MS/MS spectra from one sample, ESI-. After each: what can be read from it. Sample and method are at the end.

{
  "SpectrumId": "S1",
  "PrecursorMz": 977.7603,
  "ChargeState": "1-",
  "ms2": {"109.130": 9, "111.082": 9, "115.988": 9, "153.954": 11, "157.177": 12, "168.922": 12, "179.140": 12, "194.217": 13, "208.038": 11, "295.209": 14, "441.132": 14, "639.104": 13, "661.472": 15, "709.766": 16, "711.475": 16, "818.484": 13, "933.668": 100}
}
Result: Tentative composition C65H101O6-. A better scan would help confirm this. Some main peaks are unassigned, so the spectrum may be mixed. Retention 9.6 min. Collision energy 35.

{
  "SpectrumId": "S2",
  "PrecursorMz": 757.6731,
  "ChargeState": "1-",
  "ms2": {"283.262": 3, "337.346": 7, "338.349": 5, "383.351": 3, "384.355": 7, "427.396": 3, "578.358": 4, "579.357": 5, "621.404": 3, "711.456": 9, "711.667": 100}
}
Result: Ion formula C45H90NO7-; adduct and structure open. Likely class: Sphingolipids. What was isolated is the M+1 isotope of that ion. (p = 0.98). Retention 10.4 min. Collision energy 35.

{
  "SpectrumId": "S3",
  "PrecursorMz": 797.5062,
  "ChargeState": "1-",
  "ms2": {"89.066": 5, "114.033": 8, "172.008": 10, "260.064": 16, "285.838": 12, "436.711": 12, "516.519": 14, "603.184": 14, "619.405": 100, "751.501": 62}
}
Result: Tentative composition C43H73O13-. (p = 0.61) The spectrum may be mixed. Retention 10.8 min. Collision energy 35.
Peaks:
- 751.501 = C42H71O11-
- 619.405 = C32H59O11-

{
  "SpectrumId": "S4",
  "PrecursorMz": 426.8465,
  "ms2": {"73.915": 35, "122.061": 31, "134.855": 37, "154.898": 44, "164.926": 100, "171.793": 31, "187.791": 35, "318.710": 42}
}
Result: Likely inorganic or metal-containing ion. (p = 0.65). Retention 12.1 min. Collision energy 35.

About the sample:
Acquired on: Obitrap ID-X Tribrid
Run details: method: HILIC, negative ESI, metabolomics; run type: pooled QC; material: Bone
Study: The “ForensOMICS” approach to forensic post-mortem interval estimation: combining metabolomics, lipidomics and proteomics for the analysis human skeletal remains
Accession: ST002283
